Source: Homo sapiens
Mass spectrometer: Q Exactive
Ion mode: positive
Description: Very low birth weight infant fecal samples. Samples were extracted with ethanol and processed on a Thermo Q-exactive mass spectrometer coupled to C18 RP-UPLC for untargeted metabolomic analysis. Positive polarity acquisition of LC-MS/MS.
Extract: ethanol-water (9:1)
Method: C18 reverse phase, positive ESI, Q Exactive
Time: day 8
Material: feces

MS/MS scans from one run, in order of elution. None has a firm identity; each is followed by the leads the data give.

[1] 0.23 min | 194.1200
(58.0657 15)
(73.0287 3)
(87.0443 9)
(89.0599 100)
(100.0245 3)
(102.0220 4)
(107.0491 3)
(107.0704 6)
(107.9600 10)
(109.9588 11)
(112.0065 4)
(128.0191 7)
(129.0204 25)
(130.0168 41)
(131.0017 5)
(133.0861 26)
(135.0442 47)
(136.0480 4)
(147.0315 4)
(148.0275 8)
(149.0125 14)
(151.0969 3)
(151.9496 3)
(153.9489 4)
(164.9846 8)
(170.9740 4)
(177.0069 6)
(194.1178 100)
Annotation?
Small ions: 89.0599 C4H9O2+, 58.0657 C3H8N+. Possible markers: 89.0599 (polyethylene glycol unit).

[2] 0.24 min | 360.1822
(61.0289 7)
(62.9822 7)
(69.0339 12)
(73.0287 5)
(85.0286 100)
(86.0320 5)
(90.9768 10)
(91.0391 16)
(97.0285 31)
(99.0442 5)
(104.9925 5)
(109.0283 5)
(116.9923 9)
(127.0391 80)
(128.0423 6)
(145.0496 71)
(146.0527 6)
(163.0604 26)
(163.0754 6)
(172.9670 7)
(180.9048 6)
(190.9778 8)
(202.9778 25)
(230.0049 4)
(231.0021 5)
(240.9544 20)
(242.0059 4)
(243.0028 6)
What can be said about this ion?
[M+NH4]+ of C20H22O5; a weak lead is Di(propylene glycol) dibenzoate, CC(COCC(C)OC(=O)c1ccccc1)OC(=O)c1ccccc1 or something close to it. Class: Benzene and substituted derivatives. A better scan would help confirm this.
Ranked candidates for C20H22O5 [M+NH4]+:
- Di(propylene glycol) dibenzoate, CC(COCC(C)OC(=O)c1ccccc1)OC(=O)c1ccccc1 0.29
- 2-(2-benzoyloxypropoxy)propyl benzoate, CC(COC(=O)c1ccccc1)OCC(C)OC(=O)c1ccccc1 0.15
- 2-(1-benzoyloxypropan-2-yloxy)propyl benzoate, CC(COC(=O)c1ccccc1)OC(C)COC(=O)c1ccccc1 0.08
- 3-(3-benzoyloxypropoxy)propyl benzoate, O=C(OCCCOCCCOC(=O)c1ccccc1)c1ccccc1 0.04
- none of these 0.44

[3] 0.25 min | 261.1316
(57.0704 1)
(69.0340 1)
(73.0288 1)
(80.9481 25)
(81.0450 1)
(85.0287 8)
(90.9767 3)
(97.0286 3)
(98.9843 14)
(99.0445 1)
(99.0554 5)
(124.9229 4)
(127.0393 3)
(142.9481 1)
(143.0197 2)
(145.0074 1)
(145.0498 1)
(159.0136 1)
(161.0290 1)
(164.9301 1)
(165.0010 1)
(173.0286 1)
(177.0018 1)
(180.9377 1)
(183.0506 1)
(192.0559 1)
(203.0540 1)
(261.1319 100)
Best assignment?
Ion formula C10H22NaO6+; adduct and structure open. Another ion of the same compound would help confirm this.

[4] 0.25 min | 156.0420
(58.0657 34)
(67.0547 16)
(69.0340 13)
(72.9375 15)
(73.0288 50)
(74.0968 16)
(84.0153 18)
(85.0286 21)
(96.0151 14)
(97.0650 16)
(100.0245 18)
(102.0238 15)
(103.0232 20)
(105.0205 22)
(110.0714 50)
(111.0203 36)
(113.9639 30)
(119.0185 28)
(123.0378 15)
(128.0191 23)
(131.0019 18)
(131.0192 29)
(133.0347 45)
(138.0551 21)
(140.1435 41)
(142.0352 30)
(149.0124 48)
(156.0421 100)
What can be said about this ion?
Neutral losses: CH3NO to 111.0203, H3PO4 to 58.0657. Small ions: 85.0286 C4H5O2+, 73.0288 C3H5O2+, 58.0657 C3H8N+.

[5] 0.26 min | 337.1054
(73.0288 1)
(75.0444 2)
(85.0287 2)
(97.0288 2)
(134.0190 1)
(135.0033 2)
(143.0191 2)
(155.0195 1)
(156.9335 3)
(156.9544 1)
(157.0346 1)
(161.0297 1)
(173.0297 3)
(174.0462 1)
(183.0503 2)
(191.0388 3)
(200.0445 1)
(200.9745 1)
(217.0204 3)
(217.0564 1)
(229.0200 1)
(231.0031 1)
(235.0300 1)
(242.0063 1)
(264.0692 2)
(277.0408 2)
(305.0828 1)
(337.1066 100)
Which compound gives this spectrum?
Tentative composition C18H18NaO5+. Another ion of the same compound would help confirm this.

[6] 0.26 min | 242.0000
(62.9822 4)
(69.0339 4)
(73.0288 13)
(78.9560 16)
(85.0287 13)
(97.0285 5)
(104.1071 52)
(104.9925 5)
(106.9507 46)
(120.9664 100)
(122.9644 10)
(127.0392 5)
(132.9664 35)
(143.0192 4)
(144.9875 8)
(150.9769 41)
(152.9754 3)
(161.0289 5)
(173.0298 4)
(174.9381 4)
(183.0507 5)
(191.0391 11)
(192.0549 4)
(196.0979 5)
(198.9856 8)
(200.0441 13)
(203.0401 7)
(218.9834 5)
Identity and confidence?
Likely inorganic or metal-containing ion. A better scan would help confirm this.

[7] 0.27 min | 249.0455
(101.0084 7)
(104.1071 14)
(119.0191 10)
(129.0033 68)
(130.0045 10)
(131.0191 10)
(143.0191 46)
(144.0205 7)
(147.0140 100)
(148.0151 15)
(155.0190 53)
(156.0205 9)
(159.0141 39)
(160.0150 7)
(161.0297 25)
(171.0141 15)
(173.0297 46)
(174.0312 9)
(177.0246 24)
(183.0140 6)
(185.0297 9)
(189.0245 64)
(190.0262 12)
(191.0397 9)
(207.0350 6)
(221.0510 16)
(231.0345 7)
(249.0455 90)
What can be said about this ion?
Neutral losses: CO to 221.0510, C2H4O2 to 189.0245.

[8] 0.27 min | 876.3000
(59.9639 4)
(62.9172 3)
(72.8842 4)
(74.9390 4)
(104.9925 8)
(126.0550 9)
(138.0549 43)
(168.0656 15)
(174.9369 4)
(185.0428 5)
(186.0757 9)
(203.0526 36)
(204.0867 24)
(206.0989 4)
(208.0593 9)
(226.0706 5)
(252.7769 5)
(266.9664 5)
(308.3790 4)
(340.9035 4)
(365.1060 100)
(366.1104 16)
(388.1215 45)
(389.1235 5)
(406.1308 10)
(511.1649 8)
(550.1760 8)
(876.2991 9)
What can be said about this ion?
C32H55NNaO25+; most likely C32H55NO25 as [M+Na]+. No structure assigned. A better scan would help confirm this.
Ranked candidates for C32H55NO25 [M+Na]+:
- Lacto-N-fucopentaose-2, CC(=O)NC1C(OC2C(O)C(CO)OC(OC(C(O)CO)C(O)C(O)C=O)C2O)OC(CO)C(OC2OC(C)C(O)C(O)C2O)C1OC1OC(CO)C(O)C(O)C1O 0.07
- CC(=O)NC1C(OC2C(O)C(CO)OC(OC3C(CO)OC(OC4OC(C)C(O)C(O)C4O)C(O)C3O)C2O)OC(CO)C(O)C1OC1OC(CO)C(O)C(O)C1O 0.06
- CC(=O)NC1C(OC2C(O)C(CO)OC(OC3C(C)OC(OC4C(O)C(O)OC(CO)C4O)C(O)C3O)C2O)OC(CO)C(O)C1OC1OC(CO)C(O)C(O)C1O 0.04
- CC(=O)NC1C(OC2C(O)C(CO)OC(OC3C(CO)OC(O)C(O)C3O)C2O)OC(CO)C(OC2OC(C)C(O)C(O)C2O)C1OC1OC(CO)C(O)C(O)C1O 0.04
- CC(=O)NC1C(O)OC(CO)C(OC2OC(CO)C(O)C(O)C2O)C1OC1OC(CO)C(OC2OC(COC3OC(C)C(O)C(O)C3O)C(O)C(O)C2O)C(O)C1O 0.03
- none of these 0.76

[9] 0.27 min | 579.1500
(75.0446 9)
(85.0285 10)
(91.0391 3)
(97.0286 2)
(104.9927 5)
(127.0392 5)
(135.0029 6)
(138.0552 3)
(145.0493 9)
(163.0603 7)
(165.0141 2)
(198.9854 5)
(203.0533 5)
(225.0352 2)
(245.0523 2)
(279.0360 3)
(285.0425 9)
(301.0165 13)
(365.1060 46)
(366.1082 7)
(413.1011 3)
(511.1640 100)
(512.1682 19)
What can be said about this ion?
Small ions: 85.0285 C4H5O2+, 75.0446 C3H7O2+.

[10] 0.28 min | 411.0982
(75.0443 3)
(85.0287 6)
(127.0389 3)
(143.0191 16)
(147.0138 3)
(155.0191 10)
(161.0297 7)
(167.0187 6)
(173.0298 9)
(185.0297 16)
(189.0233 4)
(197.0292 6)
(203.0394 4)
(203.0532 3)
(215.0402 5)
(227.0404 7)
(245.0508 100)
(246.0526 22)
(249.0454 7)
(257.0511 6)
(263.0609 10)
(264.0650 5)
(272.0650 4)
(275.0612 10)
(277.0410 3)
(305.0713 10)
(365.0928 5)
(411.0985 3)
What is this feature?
Small ions: 85.0287 C4H5O2+. Candidate ion formulas, none certain: C19H20N2NaO5S+, score 0.09; C16H19N4O7S+, score 0.09.

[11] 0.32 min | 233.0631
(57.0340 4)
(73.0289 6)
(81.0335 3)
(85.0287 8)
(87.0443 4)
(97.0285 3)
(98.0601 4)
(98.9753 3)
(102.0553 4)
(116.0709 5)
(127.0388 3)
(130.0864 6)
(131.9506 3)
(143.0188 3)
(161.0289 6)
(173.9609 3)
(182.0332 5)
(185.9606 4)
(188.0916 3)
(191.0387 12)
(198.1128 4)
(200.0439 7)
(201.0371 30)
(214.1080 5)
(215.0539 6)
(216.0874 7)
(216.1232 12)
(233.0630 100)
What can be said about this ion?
Neutral losses: H2O to 215.0539, CH4O to 201.0371. C7H14NaO7+; most likely C7H14O7 as [M+Na]+. No structure assigned.

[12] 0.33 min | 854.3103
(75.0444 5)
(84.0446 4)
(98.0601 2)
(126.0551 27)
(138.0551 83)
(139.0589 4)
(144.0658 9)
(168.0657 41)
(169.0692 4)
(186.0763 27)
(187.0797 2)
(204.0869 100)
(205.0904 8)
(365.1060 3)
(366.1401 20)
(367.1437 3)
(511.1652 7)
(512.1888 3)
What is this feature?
Fragments: 366.1401 C14H24NO10+, 204.0869 C8H14NO5+, 186.0763 C8H12NO4+, 168.0657 C8H10NO3+, 138.0551 C7H8NO2+, 126.0551 C6H8NO2+. C32H56NO25+; most likely C32H55NO25 as [M+H]+. No structure assigned.
Ranked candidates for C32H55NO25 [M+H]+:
- CC(=O)NC1C(OC2C(O)C(CO)OC(OC3C(CO)OC(O)C(O)C3O)C2O)OC(CO)C(OC2OC(C)C(O)C(O)C2O)C1OC1OC(CO)C(O)C(O)C1O 0.05
- Glycan LNFP III, CC(=O)NC1C(OC2C(O)C(CO)OC(OC3C(CO)OC(O)C(O)C3O)C2O)OC(CO)C(OC2OC(CO)C(O)C(O)C2O)C1OC1OC(C)C(O)C(O)C1O 0.05
- CC(=O)NC1C(OC2C(CO)OC(OC3C(CO)OC(O)C(O)C3O)C(O)C2O)OC(CO)C(OC2OC(CO)C(O)C(O)C2O)C1OC1OC(C)C(O)C(O)C1O 0.04
- Lacto-N-fucopentaose-2, CC(=O)NC1C(OC2C(O)C(CO)OC(OC(C(O)CO)C(O)C(O)C=O)C2O)OC(CO)C(OC2OC(C)C(O)C(O)C2O)C1OC1OC(CO)C(O)C(O)C1O 0.04
- none of these 0.82

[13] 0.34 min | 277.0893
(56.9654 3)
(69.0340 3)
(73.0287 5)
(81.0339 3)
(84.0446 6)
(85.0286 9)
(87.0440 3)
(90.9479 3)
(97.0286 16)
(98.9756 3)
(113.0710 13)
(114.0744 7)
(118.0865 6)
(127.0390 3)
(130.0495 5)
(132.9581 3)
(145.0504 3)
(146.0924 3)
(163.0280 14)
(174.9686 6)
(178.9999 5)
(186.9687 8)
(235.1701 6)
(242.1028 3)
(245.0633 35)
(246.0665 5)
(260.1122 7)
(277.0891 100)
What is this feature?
Neutral losses: CH4O to 245.0633. Assigned ions: 245.0633 C8H14NaO7+, 97.0286 C5H5O2+, 85.0286 C4H5O2+, 81.0339 C5H5O+, 73.0287 C3H5O2+, 69.0340 C4H5O+. C9H18NaO8+; most likely C9H18O8 as [M+Na]+. No structure assigned.

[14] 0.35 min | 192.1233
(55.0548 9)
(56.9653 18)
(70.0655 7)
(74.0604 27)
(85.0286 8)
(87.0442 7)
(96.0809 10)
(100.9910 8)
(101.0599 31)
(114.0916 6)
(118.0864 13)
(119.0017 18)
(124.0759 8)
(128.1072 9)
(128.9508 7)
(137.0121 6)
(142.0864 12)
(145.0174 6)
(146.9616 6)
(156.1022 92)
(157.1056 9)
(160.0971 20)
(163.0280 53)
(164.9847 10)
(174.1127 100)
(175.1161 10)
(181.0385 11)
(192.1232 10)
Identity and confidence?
Neutral losses: H2O to 174.1127, CH4O to 160.0971, 2 H2O to 156.1022, C3H9NO2 to 101.0599. C8H18NO4+; most likely C8H17NO4 as [M+H]+. No structure assigned.

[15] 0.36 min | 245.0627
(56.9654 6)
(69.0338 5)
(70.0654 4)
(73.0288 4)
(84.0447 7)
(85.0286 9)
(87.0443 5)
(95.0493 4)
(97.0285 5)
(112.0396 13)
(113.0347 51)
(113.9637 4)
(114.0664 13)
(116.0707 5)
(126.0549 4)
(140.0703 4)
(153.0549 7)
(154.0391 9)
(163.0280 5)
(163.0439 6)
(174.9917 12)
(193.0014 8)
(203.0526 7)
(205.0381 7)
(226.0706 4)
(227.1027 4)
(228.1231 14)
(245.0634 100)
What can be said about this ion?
Neutral losses: C2H2O to 203.0526. Tentative composition C8H14NaO7+. A better scan would help confirm this.

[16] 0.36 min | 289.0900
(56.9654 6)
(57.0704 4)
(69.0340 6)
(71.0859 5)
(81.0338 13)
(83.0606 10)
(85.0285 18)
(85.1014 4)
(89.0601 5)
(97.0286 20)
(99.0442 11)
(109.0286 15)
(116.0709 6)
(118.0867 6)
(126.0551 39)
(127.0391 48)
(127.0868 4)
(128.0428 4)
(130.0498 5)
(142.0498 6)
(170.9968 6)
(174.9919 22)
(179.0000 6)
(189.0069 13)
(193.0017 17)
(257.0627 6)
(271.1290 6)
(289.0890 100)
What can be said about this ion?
Tentative composition C10H18NaO8+. The call may need more than this one scan.

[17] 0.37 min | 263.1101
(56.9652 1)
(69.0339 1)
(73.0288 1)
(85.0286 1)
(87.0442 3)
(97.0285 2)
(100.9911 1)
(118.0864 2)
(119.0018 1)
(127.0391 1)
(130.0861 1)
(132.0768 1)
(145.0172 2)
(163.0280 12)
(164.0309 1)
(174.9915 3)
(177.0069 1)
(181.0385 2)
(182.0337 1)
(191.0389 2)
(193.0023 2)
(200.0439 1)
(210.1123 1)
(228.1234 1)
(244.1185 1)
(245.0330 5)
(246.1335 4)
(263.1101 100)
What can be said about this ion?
Ion formula C9H20NaO7+; adduct and structure open. Another ion of the same compound would help confirm this.

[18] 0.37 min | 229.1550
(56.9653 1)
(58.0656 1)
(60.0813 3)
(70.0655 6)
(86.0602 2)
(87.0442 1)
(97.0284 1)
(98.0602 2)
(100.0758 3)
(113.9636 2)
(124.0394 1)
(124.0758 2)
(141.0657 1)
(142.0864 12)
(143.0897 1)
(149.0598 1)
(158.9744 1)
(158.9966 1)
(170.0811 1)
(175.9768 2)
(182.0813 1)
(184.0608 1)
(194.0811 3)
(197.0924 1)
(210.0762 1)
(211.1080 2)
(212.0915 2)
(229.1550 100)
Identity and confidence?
[M]+ of C11H21N2O3, probably Tmap, CC(C(=O)N1CCCC1C(=O)[O-])[N+](C)(C)C.
Ranked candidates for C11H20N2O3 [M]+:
- Tmap, CC(C(=O)N1CCCC1C(=O)[O-])[N+](C)(C)C 0.75
- none of these 0.25

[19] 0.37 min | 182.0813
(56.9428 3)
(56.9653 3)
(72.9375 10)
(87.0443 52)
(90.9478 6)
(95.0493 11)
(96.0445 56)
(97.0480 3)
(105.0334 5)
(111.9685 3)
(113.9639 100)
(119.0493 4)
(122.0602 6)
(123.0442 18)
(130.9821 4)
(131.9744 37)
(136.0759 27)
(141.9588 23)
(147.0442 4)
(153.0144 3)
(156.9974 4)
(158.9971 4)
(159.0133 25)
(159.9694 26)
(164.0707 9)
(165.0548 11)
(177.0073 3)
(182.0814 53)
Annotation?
Neutral losses: NH3 to 165.0548, CH2O2 to 136.0759. Tentative composition C9H12NO3+.
